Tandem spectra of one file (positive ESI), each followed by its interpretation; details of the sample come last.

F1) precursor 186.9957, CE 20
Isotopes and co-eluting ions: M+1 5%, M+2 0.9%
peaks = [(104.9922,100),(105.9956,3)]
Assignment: Probably not a sample metabolite as such: salt cluster ion, C4H6O4Na3+. A better scan would help confirm this. (p = 0.95). Retention time: 17.2 min.

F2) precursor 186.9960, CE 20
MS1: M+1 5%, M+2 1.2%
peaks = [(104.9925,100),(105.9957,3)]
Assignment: Probably not a sample metabolite as such: salt cluster ion, C4H6O4Na3+. A better scan would help confirm this. (p = 0.95). Retention time: 17.2 min.

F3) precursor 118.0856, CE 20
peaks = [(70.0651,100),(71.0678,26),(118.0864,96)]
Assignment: Ion formula probably C5H12NO2+. A better scan would help confirm this. (p = 0.89). Retention time: 16.8 min.
Assigned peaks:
- 118.0864 = C5H12NO2+ (precursor)
- 70.0651 = C4H8N+

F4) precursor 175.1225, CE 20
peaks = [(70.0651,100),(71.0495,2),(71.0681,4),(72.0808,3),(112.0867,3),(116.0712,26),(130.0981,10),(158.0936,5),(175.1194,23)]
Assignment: By mass alone: 70.0651 C4H8N+. Possible markers: 70.0651 (proline immonium). Candidate ion formulas, none certain: C11H15N2+ (41% of fragment height). If right, neutral C11H14N2, [M+H]+. Retention time: 17.1 min.

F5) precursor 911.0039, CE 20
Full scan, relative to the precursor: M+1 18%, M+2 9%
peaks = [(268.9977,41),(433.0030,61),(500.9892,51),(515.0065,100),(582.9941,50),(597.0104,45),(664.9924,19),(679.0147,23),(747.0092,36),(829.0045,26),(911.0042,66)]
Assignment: Probably not a sample metabolite as such: salt cluster ion, C20H31O22ClNa11+. (p = 0.73). Retention time: 17.3 min.

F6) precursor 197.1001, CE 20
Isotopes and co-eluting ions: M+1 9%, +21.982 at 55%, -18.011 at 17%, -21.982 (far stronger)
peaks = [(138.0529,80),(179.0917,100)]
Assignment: Composition C6H14N4NaO2+; not identified further. A better scan would help confirm this. (p = 0.97). Retention time: 17.1 min.
Assigned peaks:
- 179.0917 = C6H12N4NaO+
- 138.0529 = C5H9NNaO2+
Structure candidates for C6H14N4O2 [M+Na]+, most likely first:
- Arginine, NC(N)=NCCCC(N)C(=O)O (0.11)
- none of these (0.89)

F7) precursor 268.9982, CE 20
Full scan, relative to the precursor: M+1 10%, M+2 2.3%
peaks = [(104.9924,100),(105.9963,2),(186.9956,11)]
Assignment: Probably not a sample metabolite as such: salt cluster ion, C6H9O6Na4+. (p = 0.97). Retention time: 17.1 min.

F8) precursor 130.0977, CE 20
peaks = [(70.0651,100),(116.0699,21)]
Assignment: Composition C5H12N3O+; not identified further. Possibly formed in the source. (p = 1.00). Retention time: 17.0 min.
Assigned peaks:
- 70.0651 = C4H8N+

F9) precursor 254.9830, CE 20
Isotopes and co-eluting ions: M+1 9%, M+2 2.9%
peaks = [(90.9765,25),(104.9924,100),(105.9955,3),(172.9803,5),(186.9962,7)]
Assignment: Candidate ion formulas, none certain: C5H8N2O6PS+ (88% of fragment height). Retention time: 17.4 min.

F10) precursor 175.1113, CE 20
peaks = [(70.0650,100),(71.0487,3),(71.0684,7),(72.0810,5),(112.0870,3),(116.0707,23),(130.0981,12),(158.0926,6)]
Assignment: Unassigned. Retention time: 17.0 min.

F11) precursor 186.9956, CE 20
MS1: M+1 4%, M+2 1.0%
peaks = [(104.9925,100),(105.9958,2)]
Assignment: Probably not a sample metabolite as such: salt cluster ion, C4H6O4Na3+. A better scan would help confirm this. (p = 0.95). Retention time: 17.3 min.

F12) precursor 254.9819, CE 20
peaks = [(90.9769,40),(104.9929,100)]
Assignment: Probably not a sample metabolite as such: salt cluster ion, C5H7O6Na4+. (p = 0.97). Retention time: 17.1 min.

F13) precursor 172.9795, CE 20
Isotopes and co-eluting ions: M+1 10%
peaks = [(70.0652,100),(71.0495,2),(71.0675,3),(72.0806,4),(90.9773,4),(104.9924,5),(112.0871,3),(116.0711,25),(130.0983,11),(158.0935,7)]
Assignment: No confident match or formula. Retention time: 17.1 min.

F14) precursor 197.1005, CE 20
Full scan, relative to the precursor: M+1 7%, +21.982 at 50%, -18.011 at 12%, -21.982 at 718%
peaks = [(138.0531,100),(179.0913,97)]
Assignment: Composition C6H14N4NaO2+; not identified further. A better scan would help confirm this. (p = 0.97). Retention time: 17.1 min.
Assigned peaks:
- 179.0913 = C6H12N4NaO+
- 138.0531 = C5H9NNaO2+
Structure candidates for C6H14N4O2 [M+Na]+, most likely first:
- Arginine, NC(N)=NCCCC(N)C(=O)O (0.11)
- none of these (0.89)

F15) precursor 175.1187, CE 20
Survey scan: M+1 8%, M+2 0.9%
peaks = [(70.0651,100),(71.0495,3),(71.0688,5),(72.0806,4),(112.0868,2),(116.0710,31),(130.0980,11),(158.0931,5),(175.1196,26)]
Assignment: [M+H]+ of C6H14N4O2, probably Arginine, NC(N)=NCCCC(N)C(=O)O. Likely class: Carboxylic acids and derivatives. (p = 0.85). Retention time: 17.0 min.
Assigned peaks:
- 175.1196 = C6H15N4O2+ (precursor)
- 158.0931 = C6H12N3O2+
- 130.0980 = C5H12N3O+
- 116.0710 = C5H10NO2+ (piece *CCCC(N)C(=O)O)
- 70.0651 = C4H8N+
Structure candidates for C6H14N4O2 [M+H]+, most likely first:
- Arginine, NC(N)=NCCCC(N)C(=O)O (0.85)
- none of these (0.15)

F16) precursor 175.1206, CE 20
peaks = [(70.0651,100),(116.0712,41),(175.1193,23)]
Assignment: [M+H]+ of C6H14N4O2, probably Arginine, NC(N)=NCCCC(N)C(=O)O. (p = 0.78). Retention time: 16.8 min.
Assigned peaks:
- 175.1193 = C6H15N4O2+ (precursor)
- 116.0712 = C5H10NO2+ (piece *CCCC(N)C(=O)O)
- 70.0651 = C4H8N+
Structure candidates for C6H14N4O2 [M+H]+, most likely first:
- Arginine, NC(N)=NCCCC(N)C(=O)O (0.78)
- none of these (0.22)

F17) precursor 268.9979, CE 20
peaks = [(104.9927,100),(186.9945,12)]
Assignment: Probably not a sample metabolite as such: salt cluster ion, C6H9O6Na4+. (p = 0.97). Retention time: 17.1 min.

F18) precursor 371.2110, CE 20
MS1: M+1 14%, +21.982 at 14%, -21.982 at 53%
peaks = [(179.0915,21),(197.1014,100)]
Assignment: Composition C12H28N8NaO4+; not identified further. (p = 0.98). Retention time: 17.1 min.

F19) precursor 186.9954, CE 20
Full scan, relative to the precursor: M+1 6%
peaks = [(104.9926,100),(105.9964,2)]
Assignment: Probably not a sample metabolite as such: salt cluster ion, C4H6O4Na3+. A better scan would help confirm this. (p = 0.95). Retention time: 17.1 min.

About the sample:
Species: Homo sapiens
Mass spectrometer: Bruker Impact II QqTOF
Study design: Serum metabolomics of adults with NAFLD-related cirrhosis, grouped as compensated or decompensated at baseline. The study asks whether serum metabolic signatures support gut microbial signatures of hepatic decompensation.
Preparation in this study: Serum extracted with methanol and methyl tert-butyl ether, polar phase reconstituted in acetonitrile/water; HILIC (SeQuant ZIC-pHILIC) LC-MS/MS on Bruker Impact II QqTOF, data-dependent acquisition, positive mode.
Material: serum
Clinical group: compensated NAFLD-related cirrhosis
Method: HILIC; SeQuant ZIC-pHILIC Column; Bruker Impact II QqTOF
Run details: chromatography: HILIC; SeQuant ZIC-pHILIC Column
Data set: Cirrhosis-related metabolomics study
